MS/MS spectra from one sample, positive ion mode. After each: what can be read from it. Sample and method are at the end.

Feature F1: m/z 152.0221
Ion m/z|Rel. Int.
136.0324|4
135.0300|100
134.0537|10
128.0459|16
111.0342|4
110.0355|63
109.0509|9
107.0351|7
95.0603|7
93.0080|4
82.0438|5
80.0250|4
Unknown. It comes off at 16 s.

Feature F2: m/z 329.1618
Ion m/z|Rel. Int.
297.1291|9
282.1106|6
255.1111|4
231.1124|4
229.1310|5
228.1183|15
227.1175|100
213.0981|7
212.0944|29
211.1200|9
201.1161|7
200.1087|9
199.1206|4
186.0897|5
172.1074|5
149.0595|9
Small ions: 172.1074 C7H14N3O2+. Tentative formulas, best first: C17H21N4O3+ (67% of fragment height). It comes off at 248 s.

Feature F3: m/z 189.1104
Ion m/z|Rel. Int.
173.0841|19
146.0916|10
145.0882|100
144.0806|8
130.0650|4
Ion C12H14NO+, likely [M+H]+ of C12H13NO; structure open. What was isolated is the M+1 isotope of that ion. It comes off at 248 s.

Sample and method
Source given for the study: food metagenome
Acquired on: maXis
Setting: solid material, frozen
Extract: ethanol-water (19:1)
Material: Fish_based_zoo
Method: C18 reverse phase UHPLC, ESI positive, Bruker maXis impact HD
Food category: food_source_complex
Title: GFOP - Food - Beverage - Data set 1
